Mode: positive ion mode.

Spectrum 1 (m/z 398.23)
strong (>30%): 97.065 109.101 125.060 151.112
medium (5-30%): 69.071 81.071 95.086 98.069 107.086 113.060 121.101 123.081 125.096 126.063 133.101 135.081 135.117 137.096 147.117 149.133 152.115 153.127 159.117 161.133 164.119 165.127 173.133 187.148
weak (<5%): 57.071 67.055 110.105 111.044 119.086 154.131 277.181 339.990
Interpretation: Small ions: 173.133 C13H17+, 137.096 C9H13O+, 125.096 C8H13O+, 125.060 C7H9O2+, 123.081 C8H11O+, 113.060 C6H9O2+, 109.101 C8H13+, 107.086 C8H11+, 97.065 C6H9O+, 95.086 C7H11+, 81.071 C6H9+, 69.071 C5H9+. Formula: undetermined. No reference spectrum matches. Observed at 287 s.

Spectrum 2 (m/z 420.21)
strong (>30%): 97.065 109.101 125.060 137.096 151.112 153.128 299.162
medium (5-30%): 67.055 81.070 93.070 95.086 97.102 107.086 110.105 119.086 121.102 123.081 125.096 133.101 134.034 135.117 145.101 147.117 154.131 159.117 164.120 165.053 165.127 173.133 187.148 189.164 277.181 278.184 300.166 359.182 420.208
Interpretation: Small ions: 173.133 C13H17+, 153.128 C10H17O+, 125.096 C8H13O+, 125.060 C7H9O2+, 123.081 C8H11O+, 119.086 C9H11+, 109.101 C8H13+, 107.086 C8H11+, 97.102 C7H13+, 97.065 C6H9O+, 95.086 C7H11+, 93.070 C7H9+, 81.070 C6H9+, 67.055 C5H7+. Formula: undetermined. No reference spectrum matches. Observed at 288 s.

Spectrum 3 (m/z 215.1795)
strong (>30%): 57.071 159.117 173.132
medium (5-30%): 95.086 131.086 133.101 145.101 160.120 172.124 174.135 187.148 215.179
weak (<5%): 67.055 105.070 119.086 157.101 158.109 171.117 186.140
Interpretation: Small ions: 173.132 C13H17+, 131.086 C10H11+, 95.086 C7H11+, 57.071 C4H9+. Formula: undetermined. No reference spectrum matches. Observed at 288 s.

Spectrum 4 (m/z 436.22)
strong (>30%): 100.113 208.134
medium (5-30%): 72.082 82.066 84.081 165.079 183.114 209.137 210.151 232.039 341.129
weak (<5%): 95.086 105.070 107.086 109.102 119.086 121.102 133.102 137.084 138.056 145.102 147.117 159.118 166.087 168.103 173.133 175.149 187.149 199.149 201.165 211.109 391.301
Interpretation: Small ions: 100.113 C6H14N+, 84.081 C5H10N+, 82.066 C5H8N+, 72.082 C4H10N+. Formula: undetermined. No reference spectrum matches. Observed at 303 s.

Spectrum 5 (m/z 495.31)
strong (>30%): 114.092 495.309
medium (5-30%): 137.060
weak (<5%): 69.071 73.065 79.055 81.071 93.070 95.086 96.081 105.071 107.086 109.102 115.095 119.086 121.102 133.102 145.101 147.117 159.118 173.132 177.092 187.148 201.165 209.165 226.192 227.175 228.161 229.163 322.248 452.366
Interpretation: Small ions: 114.092 C6H12NO+, 96.081 C6H10N+, 95.086 C7H11+, 69.071 C5H9+. Formula: undetermined. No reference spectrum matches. Observed at 304 s.

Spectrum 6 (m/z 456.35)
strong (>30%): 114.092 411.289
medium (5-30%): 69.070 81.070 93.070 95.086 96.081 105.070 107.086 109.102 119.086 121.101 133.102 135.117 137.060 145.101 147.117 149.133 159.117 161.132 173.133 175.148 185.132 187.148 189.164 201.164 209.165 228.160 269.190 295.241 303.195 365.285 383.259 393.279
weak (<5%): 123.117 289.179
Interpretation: Small ions: 173.133 C13H17+, 119.086 C9H11+, 114.092 C6H12NO+, 109.102 C8H13+, 107.086 C8H11+, 105.070 C8H9+, 96.081 C6H10N+, 95.086 C7H11+, 93.070 C7H9+, 81.070 C6H9+, 69.070 C5H9+. Formula: undetermined. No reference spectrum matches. Observed at 306 s.

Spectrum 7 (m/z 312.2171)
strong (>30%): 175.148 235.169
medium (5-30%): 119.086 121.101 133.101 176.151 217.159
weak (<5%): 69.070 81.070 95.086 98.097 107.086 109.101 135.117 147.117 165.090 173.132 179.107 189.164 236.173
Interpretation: Small ions: 119.086 C9H11+. Formula: undetermined. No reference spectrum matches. Observed at 316 s.

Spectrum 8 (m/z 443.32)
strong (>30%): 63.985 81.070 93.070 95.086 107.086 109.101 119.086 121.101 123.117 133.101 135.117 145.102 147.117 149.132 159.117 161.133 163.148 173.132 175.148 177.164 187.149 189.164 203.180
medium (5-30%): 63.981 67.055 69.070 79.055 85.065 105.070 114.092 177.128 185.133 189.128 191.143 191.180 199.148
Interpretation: Small ions: 173.132 C13H17+, 163.148 C12H19+, 119.086 C9H11+, 114.092 C6H12NO+, 109.101 C8H13+, 107.086 C8H11+, 105.070 C8H9+, 95.086 C7H11+, 93.070 C7H9+, 85.065 C5H9O+, 81.070 C6H9+, 79.055 C6H7+, 69.070 C5H9+, 67.055 C5H7+. Formula: undetermined. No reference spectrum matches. Observed at 324 s.

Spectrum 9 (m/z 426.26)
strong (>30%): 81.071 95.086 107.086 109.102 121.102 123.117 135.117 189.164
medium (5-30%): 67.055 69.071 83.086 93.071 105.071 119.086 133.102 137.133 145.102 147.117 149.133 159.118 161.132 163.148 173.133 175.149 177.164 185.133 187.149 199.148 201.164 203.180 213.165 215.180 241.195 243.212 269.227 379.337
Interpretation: Small ions: 173.133 C13H17+, 163.148 C12H19+, 137.133 C10H17+, 119.086 C9H11+, 109.102 C8H13+, 107.086 C8H11+, 105.071 C8H9+, 95.086 C7H11+, 93.071 C7H9+, 83.086 C6H11+, 81.071 C6H9+, 69.071 C5H9+, 67.055 C5H7+. Formula: undetermined. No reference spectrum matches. Observed at 329 s.

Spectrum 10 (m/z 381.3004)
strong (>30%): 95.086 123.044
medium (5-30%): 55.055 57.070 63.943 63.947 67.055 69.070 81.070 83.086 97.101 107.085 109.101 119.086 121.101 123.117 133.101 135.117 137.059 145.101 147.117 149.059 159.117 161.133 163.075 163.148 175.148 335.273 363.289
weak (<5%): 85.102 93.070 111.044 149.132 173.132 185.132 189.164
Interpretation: Small ions: 163.148 C12H19+, 119.086 C9H11+, 109.101 C8H13+, 107.085 C8H11+, 97.101 C7H13+, 95.086 C7H11+, 83.086 C6H11+, 81.070 C6H9+, 69.070 C5H9+, 67.055 C5H7+, 57.070 C4H9+, 55.055 C4H7+. Formula: undetermined. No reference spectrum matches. Observed at 336 s.

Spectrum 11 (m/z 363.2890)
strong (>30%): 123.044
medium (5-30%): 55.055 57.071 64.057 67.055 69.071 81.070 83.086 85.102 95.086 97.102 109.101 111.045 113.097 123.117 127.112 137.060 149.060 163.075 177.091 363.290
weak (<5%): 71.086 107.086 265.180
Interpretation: Small ions: 127.112 C8H15O+, 123.044 C7H7O2+, 113.097 C7H13O+, 111.045 C6H7O2+, 109.101 C8H13+, 97.102 C7H13+, 95.086 C7H11+, 85.102 C6H13+, 83.086 C6H11+, 81.070 C6H9+, 69.071 C5H9+, 67.055 C5H7+, 57.071 C4H9+, 55.055 C4H7+. Formula: undetermined. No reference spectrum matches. Observed at 336 s.

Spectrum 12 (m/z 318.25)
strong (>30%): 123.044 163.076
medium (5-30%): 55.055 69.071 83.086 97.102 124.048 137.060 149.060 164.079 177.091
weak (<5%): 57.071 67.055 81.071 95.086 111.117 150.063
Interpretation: Ion formula probably C21H33O2+. The selected precursor is its M+1 isotope peak. (p = 0.62). Observed at 339 s.

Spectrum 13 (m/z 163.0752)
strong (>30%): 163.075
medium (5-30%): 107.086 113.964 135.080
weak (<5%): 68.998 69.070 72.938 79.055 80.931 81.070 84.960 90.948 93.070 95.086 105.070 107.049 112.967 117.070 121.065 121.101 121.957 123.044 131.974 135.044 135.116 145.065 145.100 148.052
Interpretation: Small ions: 121.065 C8H9O+, 117.070 C9H9+, 107.086 C8H11+, 107.049 C7H7O+, 95.086 C7H11+, 93.070 C7H9+, 81.070 C6H9+, 79.055 C6H7+, 69.070 C5H9+. Formula: undetermined. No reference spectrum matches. Observed at 340 s.

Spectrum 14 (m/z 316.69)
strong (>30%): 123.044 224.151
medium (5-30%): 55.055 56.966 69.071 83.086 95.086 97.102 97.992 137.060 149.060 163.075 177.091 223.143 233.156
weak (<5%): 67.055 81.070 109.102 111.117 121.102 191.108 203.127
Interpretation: Small ions: 97.102 C7H13+, 95.086 C7H11+, 83.086 C6H11+, 69.071 C5H9+, 55.055 C4H7+. Formula: undetermined. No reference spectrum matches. Observed at 344 s.

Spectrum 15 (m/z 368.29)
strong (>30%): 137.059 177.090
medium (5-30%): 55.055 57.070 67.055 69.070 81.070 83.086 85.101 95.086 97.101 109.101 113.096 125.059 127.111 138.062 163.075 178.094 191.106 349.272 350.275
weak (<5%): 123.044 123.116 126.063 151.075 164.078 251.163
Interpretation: Ion formula probably C22H39O4+. The selected precursor is its M+1 isotope peak. (p = 0.51). Observed at 345 s.

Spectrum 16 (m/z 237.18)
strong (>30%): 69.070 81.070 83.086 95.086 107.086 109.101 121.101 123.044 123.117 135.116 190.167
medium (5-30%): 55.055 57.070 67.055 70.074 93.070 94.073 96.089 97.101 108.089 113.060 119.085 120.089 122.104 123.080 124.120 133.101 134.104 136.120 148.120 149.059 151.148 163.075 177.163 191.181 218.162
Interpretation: Small ions: 57.070 C4H9+. Formula: undetermined. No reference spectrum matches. Observed at 346 s.

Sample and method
Organism or sample type: Euphorbiaceae
Mass spectrometer: Q-Exactive Plus
Preparation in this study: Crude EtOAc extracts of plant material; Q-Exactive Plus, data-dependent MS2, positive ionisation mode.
Method: Q-Exactive Plus, ddMS2, positive mode
Extract: ethyl acetate
Setting: New Caledonia
Material: plant crude extract
Study: New Caledonian Euphorbiaceae part1
Keywords: euphorbiaceae, new-caledonia
Accession: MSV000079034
